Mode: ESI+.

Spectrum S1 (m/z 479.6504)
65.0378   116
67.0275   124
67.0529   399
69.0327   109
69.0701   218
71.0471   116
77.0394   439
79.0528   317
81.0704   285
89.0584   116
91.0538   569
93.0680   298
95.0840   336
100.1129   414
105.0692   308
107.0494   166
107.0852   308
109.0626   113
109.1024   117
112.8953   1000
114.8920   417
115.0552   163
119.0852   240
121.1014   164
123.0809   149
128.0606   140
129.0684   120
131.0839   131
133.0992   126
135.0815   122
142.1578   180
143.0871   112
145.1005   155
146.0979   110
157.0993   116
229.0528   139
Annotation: By mass alone: 123.0809 C8H11O+, 121.1014 C9H13+, 119.0852 C9H11+, 107.0852 C8H11+, 107.0494 C7H7O+, 91.0538 C7H7+, 81.0704 C6H9+, 69.0701 C5H9+. No formula scored well. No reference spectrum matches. RT 9.9 min.

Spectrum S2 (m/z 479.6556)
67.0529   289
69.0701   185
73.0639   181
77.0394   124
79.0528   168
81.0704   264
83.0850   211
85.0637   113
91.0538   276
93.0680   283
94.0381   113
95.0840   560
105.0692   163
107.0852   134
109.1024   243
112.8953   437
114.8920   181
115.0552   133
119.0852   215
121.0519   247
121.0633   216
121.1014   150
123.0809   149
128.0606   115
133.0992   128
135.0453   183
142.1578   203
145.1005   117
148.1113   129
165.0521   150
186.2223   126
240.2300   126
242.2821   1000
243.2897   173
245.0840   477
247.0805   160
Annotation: By mass alone: 123.0809 C8H11O+, 121.1014 C9H13+, 119.0852 C9H11+, 107.0852 C8H11+, 91.0538 C7H7+, 81.0704 C6H9+, 69.0701 C5H9+. No formula scored well. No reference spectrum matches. RT 9.9 min.

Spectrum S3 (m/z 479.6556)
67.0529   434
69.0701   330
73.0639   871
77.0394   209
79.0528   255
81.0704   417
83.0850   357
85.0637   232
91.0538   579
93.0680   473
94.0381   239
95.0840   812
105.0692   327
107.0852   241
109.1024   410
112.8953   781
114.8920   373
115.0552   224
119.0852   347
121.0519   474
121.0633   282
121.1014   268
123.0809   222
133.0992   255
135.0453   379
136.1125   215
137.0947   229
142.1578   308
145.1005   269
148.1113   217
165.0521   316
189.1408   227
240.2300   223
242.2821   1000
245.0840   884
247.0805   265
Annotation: By mass alone: 136.1125 C9H14N+, 123.0809 C8H11O+, 121.1014 C9H13+, 119.0852 C9H11+, 107.0852 C8H11+, 91.0538 C7H7+, 81.0704 C6H9+, 69.0701 C5H9+. No formula scored well. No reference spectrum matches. RT 9.9 min.

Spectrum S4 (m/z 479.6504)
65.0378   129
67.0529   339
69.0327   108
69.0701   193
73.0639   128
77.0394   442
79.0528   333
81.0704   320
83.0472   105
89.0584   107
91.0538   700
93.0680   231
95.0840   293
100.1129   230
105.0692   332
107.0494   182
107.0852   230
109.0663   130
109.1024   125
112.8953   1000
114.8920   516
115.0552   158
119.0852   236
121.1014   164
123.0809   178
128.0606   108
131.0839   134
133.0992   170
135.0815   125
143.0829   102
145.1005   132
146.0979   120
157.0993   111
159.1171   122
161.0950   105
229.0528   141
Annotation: By mass alone: 123.0809 C8H11O+, 121.1014 C9H13+, 119.0852 C9H11+, 107.0852 C8H11+, 107.0494 C7H7O+, 91.0538 C7H7+, 81.0704 C6H9+, 69.0701 C5H9+. No formula scored well. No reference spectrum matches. RT 9.9 min.

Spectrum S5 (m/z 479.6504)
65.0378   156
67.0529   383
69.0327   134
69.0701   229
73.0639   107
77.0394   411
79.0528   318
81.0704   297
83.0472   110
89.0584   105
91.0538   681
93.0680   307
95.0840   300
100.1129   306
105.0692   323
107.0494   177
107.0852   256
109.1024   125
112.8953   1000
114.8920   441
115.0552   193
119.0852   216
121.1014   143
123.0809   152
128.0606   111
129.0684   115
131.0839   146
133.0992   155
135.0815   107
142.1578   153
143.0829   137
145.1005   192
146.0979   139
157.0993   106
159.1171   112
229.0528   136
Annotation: By mass alone: 123.0809 C8H11O+, 121.1014 C9H13+, 119.0852 C9H11+, 107.0852 C8H11+, 107.0494 C7H7O+, 91.0538 C7H7+, 81.0704 C6H9+, 69.0701 C5H9+. No formula scored well. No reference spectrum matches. RT 9.9 min.

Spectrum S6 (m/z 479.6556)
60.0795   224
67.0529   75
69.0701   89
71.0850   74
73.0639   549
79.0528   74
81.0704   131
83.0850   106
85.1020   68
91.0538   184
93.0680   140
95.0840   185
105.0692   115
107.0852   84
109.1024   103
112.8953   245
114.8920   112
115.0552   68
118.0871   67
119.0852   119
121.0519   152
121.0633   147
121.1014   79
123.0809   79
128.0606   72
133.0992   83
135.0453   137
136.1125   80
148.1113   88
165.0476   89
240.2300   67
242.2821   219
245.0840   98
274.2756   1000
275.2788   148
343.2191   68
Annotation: By mass alone: 136.1125 C9H14N+, 123.0809 C8H11O+, 121.1014 C9H13+, 119.0852 C9H11+, 107.0852 C8H11+, 91.0538 C7H7+, 81.0704 C6H9+, 69.0701 C5H9+. No formula scored well. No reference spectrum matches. RT 9.9 min.

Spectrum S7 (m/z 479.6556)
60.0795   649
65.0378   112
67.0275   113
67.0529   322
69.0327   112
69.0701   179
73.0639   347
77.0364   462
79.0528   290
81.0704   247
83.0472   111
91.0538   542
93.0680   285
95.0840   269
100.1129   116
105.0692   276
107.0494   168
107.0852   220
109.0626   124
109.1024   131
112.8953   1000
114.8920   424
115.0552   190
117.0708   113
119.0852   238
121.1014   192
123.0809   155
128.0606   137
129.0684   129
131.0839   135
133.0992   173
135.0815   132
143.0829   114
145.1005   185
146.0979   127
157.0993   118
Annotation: By mass alone: 123.0809 C8H11O+, 121.1014 C9H13+, 119.0852 C9H11+, 107.0852 C8H11+, 107.0494 C7H7O+, 91.0538 C7H7+, 81.0704 C6H9+, 69.0701 C5H9+. No formula scored well. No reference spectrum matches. RT 9.9 min.

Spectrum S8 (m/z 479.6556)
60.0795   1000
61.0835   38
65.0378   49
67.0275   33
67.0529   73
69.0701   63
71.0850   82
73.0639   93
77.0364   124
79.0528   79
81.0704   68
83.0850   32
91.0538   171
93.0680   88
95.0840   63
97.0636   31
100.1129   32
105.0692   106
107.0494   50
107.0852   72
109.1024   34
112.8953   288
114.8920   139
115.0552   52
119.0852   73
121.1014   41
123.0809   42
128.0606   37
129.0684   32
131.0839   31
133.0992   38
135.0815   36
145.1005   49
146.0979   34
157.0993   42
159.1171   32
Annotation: By mass alone: 119.0852 C9H11+, 107.0852 C8H11+, 107.0494 C7H7O+, 91.0538 C7H7+, 81.0704 C6H9+, 69.0701 C5H9+. No formula scored well. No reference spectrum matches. RT 10.0 min.

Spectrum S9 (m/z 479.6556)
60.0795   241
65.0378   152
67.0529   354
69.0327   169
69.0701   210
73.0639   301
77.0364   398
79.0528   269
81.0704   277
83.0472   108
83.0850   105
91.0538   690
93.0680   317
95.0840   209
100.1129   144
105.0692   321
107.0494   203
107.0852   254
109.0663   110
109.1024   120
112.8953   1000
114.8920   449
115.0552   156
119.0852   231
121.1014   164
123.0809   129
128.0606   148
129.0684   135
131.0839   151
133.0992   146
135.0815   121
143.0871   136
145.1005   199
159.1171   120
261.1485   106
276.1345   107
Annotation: By mass alone: 123.0809 C8H11O+, 121.1014 C9H13+, 119.0852 C9H11+, 107.0852 C8H11+, 107.0494 C7H7O+, 91.0538 C7H7+, 81.0704 C6H9+, 69.0701 C5H9+. No formula scored well. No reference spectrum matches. RT 9.9 min.

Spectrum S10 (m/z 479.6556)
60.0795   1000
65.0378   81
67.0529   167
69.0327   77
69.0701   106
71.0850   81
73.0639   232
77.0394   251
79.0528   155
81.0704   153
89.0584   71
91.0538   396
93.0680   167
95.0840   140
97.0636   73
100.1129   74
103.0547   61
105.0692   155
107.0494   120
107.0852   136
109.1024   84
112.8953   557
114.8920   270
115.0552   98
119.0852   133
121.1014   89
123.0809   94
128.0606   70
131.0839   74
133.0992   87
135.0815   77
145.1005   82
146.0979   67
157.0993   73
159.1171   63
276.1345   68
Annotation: By mass alone: 123.0809 C8H11O+, 121.1014 C9H13+, 119.0852 C9H11+, 107.0852 C8H11+, 107.0494 C7H7O+, 91.0538 C7H7+, 81.0704 C6H9+, 69.0701 C5H9+. No formula scored well. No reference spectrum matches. RT 9.9 min.

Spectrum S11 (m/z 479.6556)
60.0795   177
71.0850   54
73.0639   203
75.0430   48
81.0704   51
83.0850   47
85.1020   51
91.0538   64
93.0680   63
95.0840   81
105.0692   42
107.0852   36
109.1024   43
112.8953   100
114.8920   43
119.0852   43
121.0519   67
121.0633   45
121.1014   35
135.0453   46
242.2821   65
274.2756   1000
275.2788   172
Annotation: By mass alone: 91.0538 C7H7+, 81.0704 C6H9+. No formula scored well. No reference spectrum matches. RT 9.9 min.

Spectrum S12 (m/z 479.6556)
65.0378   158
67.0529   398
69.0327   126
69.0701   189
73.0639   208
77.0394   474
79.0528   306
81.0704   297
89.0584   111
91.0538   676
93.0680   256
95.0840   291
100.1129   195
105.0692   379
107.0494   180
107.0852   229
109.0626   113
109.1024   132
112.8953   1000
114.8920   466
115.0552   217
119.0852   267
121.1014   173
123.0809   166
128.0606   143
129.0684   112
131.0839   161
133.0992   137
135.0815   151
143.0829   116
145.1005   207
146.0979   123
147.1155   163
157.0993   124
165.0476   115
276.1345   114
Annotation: By mass alone: 123.0809 C8H11O+, 121.1014 C9H13+, 119.0852 C9H11+, 107.0852 C8H11+, 107.0494 C7H7O+, 91.0538 C7H7+, 81.0704 C6H9+, 69.0701 C5H9+. No formula scored well. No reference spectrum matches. RT 9.9 min.

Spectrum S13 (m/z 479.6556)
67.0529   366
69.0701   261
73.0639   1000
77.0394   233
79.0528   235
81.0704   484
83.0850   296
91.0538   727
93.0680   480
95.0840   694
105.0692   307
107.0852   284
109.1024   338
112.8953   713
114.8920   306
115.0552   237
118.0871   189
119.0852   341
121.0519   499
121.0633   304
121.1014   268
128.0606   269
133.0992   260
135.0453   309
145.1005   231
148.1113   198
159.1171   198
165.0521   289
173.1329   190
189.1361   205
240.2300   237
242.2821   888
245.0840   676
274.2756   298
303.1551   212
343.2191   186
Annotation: By mass alone: 173.1329 C13H17+, 159.1171 C12H15+, 121.1014 C9H13+, 119.0852 C9H11+, 107.0852 C8H11+, 91.0538 C7H7+, 81.0704 C6H9+, 69.0701 C5H9+. No formula scored well. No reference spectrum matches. RT 9.9 min.

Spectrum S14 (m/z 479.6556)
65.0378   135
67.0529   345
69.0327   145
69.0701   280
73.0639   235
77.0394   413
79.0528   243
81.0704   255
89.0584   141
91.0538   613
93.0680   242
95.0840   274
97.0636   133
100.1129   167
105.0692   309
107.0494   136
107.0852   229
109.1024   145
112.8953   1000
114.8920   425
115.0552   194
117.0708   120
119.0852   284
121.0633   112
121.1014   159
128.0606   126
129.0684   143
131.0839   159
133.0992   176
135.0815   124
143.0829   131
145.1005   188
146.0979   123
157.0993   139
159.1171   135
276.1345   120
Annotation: By mass alone: 159.1171 C12H15+, 121.1014 C9H13+, 119.0852 C9H11+, 107.0852 C8H11+, 107.0494 C7H7O+, 91.0538 C7H7+, 81.0704 C6H9+, 69.0701 C5H9+. No formula scored well. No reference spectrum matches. RT 9.9 min.

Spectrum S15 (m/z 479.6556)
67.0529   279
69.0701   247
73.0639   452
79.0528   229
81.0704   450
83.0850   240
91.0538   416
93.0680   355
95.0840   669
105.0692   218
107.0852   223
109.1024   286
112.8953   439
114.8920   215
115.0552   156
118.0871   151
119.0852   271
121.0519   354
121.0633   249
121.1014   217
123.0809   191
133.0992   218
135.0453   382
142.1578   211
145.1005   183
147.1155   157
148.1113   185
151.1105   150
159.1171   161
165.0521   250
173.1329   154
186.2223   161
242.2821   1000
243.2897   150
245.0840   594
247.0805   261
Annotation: By mass alone: 159.1171 C12H15+, 123.0809 C8H11O+, 121.1014 C9H13+, 119.0852 C9H11+, 107.0852 C8H11+, 91.0538 C7H7+, 81.0704 C6H9+, 69.0701 C5H9+. No formula scored well. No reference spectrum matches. RT 9.9 min.

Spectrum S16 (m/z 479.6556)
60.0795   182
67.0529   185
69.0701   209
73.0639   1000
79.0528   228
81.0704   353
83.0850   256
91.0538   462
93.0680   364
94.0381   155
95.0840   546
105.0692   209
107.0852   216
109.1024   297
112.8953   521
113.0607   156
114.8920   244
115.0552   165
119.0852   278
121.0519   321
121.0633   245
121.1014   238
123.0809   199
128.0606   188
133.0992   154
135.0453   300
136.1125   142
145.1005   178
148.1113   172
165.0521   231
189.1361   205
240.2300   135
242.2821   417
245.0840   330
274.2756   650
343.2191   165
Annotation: By mass alone: 136.1125 C9H14N+, 123.0809 C8H11O+, 121.1014 C9H13+, 119.0852 C9H11+, 107.0852 C8H11+, 91.0538 C7H7+, 81.0704 C6H9+, 69.0701 C5H9+. No formula scored well. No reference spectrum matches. RT 9.9 min.

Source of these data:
Source given for the study: Water
Study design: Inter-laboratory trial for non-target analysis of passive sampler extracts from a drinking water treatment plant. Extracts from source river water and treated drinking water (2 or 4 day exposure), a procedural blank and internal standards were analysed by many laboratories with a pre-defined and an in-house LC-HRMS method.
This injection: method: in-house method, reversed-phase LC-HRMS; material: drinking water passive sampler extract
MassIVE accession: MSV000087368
